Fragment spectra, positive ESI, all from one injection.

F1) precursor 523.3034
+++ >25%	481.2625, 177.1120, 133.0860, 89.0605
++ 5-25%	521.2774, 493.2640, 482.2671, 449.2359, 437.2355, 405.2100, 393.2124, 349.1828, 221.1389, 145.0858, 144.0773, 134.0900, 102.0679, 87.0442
By mass alone: 145.0858 C7H13O3+, 133.0860 C6H13O3+, 87.0442 C4H7O2+. Commonly read as 133.0860 (polyethylene glycol unit), though other structures fit. Formula: undetermined. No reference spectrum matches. tR 4.3 min.

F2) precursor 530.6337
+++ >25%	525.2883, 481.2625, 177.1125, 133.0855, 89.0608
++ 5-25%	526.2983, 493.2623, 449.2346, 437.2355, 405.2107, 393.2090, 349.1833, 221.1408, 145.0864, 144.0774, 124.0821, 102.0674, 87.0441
By mass alone: 133.0855 C6H13O3+, 87.0441 C4H7O2+. Commonly read as 133.0855 (polyethylene glycol unit), though other structures fit. Formula: undetermined. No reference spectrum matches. tR 4.3 min.

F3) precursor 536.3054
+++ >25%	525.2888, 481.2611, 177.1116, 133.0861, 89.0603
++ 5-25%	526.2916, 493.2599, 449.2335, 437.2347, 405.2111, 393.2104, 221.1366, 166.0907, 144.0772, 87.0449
Best ion formula, uncertain: C23H47NNaO11+. Another ion of the same compound would help confirm this. (p = 0.67). tR 4.3 min.
Peak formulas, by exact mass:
- 87.0449: C4H7O2+
- 89.0603: C4H9O2+
- 133.0861: C6H13O3+
- 177.1116: C8H17O4+
- 437.2347: C18H38NaO10+
- 449.2335: C19H38NaO10+
- 481.2611: C20H42NaO11+
- 493.2599: C21H42NaO11+

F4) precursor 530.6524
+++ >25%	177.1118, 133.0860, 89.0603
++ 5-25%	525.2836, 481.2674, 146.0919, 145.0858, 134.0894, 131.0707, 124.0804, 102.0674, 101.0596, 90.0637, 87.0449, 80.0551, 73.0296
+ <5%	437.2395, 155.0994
By mass alone: 145.0858 C7H13O3+, 133.0860 C6H13O3+, 131.0707 C6H11O3+, 101.0596 C5H9O2+. Commonly read as 133.0860 (polyethylene glycol unit), though other structures fit. Formula: undetermined. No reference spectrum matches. tR 4.3 min.

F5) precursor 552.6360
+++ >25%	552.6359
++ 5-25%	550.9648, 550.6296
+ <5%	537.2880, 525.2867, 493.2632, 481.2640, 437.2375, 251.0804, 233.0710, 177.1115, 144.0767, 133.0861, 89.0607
By mass alone: 144.0767 C5H10N3O2+, 133.0861 C6H13O3+. Commonly read as 133.0861 (polyethylene glycol unit), though other structures fit. Formula: undetermined. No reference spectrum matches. tR 4.3 min.

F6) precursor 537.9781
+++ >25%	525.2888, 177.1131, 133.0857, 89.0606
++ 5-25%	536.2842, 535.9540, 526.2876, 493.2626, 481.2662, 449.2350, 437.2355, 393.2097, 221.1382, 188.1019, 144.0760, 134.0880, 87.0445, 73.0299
By mass alone: 144.0760 C5H10N3O2+, 133.0857 C6H13O3+, 87.0445 C4H7O2+. Commonly read as 133.0857 (polyethylene glycol unit), though other structures fit. Formula: undetermined. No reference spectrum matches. tR 4.4 min.

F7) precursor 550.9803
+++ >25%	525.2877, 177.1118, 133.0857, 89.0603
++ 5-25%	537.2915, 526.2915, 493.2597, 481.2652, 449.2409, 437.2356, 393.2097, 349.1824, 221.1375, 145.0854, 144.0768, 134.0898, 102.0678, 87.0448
By mass alone: 145.0854 C7H13O3+, 144.0768 C5H10N3O2+, 133.0857 C6H13O3+. Commonly read as 133.0857 (polyethylene glycol unit), though other structures fit. Formula: undetermined. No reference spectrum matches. tR 4.4 min.

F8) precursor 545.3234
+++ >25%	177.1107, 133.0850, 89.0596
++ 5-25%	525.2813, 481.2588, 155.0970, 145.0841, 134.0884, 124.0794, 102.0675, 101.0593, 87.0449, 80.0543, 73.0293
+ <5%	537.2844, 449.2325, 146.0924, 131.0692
By mass alone: 101.0593 C5H9O2+, 89.0596 C4H9O2+. Commonly read as 89.0596 (polyethylene glycol unit), though other structures fit. Formula: undetermined. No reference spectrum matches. tR 4.4 min.

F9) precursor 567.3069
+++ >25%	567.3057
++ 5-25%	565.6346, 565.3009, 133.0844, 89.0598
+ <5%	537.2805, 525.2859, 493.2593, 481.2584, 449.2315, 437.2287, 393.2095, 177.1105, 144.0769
By mass alone: 144.0769 C5H10N3O2+, 89.0598 C4H9O2+. Commonly read as 89.0598 (polyethylene glycol unit), though other structures fit. Formula: undetermined. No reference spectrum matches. tR 4.4 min.

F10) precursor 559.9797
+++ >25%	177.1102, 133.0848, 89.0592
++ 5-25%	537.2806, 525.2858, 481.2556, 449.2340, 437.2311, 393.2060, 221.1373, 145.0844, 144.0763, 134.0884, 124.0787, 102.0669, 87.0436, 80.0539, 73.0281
By mass alone: 144.0763 C5H10N3O2+, 89.0592 C4H9O2+, 87.0436 C4H7O2+, 73.0281 C3H5O2+. Commonly read as 89.0592 (polyethylene glycol unit), though other structures fit. Formula: undetermined. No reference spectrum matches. tR 4.4 min.

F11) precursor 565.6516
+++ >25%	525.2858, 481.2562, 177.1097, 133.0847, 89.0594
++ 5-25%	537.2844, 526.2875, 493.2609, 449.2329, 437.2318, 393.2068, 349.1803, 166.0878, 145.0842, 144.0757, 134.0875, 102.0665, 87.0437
By mass alone: 89.0594 C4H9O2+, 87.0437 C4H7O2+. Commonly read as 89.0594 (polyethylene glycol unit), though other structures fit. Formula: undetermined. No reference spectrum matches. tR 4.4 min.

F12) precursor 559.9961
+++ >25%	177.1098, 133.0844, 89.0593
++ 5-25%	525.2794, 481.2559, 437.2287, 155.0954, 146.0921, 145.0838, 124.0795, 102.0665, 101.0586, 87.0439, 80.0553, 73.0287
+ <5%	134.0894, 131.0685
By mass alone: 146.0921 C5H12N3O2+, 89.0593 C4H9O2+, 87.0439 C4H7O2+, 73.0287 C3H5O2+. Commonly read as 89.0593 (polyethylene glycol unit), though other structures fit. Formula: undetermined. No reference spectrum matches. tR 4.4 min.

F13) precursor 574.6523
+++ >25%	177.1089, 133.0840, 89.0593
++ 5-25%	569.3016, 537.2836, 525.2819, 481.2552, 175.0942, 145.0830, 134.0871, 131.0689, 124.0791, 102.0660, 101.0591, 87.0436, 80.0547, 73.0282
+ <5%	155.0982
By mass alone: 102.0660 C3H8N3O+, 89.0593 C4H9O2+, 87.0436 C4H7O2+, 73.0282 C3H5O2+. Commonly read as 89.0593 (polyethylene glycol unit), though other structures fit. Formula: undetermined. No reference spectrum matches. tR 4.4 min.

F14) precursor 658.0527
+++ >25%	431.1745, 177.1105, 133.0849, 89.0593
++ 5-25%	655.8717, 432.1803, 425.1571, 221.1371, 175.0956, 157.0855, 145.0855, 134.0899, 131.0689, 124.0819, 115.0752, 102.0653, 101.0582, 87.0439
By mass alone: 157.0855 C8H13O3+, 145.0855 C7H13O3+, 115.0752 C6H11O2+, 89.0593 C4H9O2+, 87.0439 C4H7O2+. Commonly read as 89.0593 (polyethylene glycol unit), though other structures fit. Formula: undetermined. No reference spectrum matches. tR 4.4 min.

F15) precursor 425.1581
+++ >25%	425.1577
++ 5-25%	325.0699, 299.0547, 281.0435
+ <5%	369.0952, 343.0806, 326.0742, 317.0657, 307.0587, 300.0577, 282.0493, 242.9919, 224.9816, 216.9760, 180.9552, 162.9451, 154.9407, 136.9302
Composition C22H26NaO7+; not identified further. This scan alone may not settle the call. tR 4.4 min.

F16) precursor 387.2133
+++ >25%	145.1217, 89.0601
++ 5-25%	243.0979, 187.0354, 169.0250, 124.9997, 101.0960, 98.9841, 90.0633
[M+H]+ of C16H35O8P, probably bis[2-(2-butoxyethoxy)ethyl] hydrogen phosphate, CCCCOCCOCCOP(=O)(O)OCCOCCOCCCC. Class: Organic phosphoric acids and derivatives. (p = 0.70). tR 4.5 min.
Chance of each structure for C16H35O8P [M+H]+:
- bis[2-(2-butoxyethoxy)ethyl] hydrogen phosphate, CCCCOCCOCCOP(=O)(O)OCCOCCOCCCC: 70%
- other: 30%
Peak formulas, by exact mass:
- 89.0601: C4H9O2+
- 98.9841: H4O4P+
- 101.0960: C6H13O+ from *CCOCCCC
- 124.9997: C2H6O4P+
- 145.1217: C8H17O2+ from *CCOCCOCCCC
- 169.0250: C4H10O5P+
- 187.0354: C4H12O6P+
- 243.0979: C8H20O6P+ from *OP(=O)(O)OCCOCCOCCCC

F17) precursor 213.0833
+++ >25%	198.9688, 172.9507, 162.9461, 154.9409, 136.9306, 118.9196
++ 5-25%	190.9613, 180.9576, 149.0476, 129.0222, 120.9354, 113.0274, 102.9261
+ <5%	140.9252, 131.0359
Likely inorganic or metal-containing ion. (p = 0.80). tR 4.5 min.

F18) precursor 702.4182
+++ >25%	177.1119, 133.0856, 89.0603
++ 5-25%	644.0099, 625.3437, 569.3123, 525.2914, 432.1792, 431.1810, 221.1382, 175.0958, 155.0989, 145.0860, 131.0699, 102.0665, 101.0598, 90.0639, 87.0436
By mass alone: 145.0860 C7H13O3+, 133.0856 C6H13O3+, 131.0699 C6H11O3+, 101.0598 C5H9O2+, 87.0436 C4H7O2+. Commonly read as 133.0856 (polyethylene glycol unit), though other structures fit. Formula: undetermined. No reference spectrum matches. tR 4.5 min.

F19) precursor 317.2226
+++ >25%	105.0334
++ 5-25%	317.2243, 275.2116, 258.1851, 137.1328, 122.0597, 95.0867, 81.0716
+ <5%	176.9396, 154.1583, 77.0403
Best ion formula, uncertain: C19H29N2O2+. (p = 0.57). tR 4.6 min.
Peak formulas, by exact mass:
- 105.0334: C7H5O+
- 122.0597: C7H8NO+
- 137.1328: C10H17+
- 154.1583: C10H20N+
- 258.1851: C17H24NO+
- 275.2116: C17H27N2O+
- 317.2243: C19H29N2O2+ precursor

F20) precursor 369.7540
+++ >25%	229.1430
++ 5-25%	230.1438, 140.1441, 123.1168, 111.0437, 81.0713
By mass alone: 123.1168 C9H15+, 111.0437 C6H7O2+. Formula: undetermined. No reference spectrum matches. tR 4.7 min.

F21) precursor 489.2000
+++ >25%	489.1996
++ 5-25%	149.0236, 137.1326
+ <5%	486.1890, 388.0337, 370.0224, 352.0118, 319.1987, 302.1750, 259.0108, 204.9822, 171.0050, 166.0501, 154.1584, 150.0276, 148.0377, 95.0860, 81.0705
Ion C26H30N2NaO6+, likely [M+Na]+ of C26H30N2O6; structure open. Another ion of the same compound would help confirm this. (p = 0.87). tR 4.8 min.
Peak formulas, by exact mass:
- 81.0705: C6H9+
- 95.0860: C7H11+
- 137.1326: C10H17+
- 148.0377: C6H7NNaO2+
- 149.0236: C8H5O3+
- 154.1584: C10H20N+
- 166.0501: C8H8NO3+
- 302.1750: C18H24NO3+
- 489.1996: C26H30N2NaO6+ precursor

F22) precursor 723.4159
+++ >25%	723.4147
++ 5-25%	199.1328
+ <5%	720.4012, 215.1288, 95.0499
Best ion formula, uncertain: C35H63O15+. This scan alone may not settle the call. (p = 0.69). tR 4.9 min.
Peak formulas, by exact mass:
- 95.0499: C6H7O+
- 199.1328: C11H19O3+
- 723.4147: C35H63O15+ precursor

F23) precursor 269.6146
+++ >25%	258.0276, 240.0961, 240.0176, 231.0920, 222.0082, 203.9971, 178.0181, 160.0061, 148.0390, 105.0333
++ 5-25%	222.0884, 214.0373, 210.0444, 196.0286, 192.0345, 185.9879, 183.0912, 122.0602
Formula: undetermined. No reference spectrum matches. tR 5.2 min.

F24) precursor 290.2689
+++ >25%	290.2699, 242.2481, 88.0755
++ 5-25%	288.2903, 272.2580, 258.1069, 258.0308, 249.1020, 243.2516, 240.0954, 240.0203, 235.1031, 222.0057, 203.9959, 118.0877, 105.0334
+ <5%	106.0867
Composition C16H36NO3+; not identified further. This scan alone may not settle the call. (p = 0.92). tR 5.3 min.
Chance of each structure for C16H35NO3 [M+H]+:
- N,N-bis(2-hydroxyethyl)dodecan-1-amine oxide, CCCCCCCCCCCC[N+]([O-])(CCO)CCO: 30%
- other: 70%
Peak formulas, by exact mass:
- 88.0755: C4H10NO+
- 106.0867: C4H12NO2+
- 242.2481: C15H32NO+
- 272.2580: C16H34NO2+
- 290.2699: C16H36NO3+ precursor

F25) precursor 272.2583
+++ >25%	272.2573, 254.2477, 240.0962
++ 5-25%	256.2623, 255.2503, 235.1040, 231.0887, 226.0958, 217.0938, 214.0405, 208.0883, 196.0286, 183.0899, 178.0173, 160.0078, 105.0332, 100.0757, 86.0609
Composition C16H34NO2+; not identified further. tR 5.4 min.

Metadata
Source given for the study: Marine Sediment
Instrument: impact
Material: marine reef sediment
Extract: 50% methanol
Method: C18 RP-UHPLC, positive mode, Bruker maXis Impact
Study: SEED Sediment Samples Dec 2018
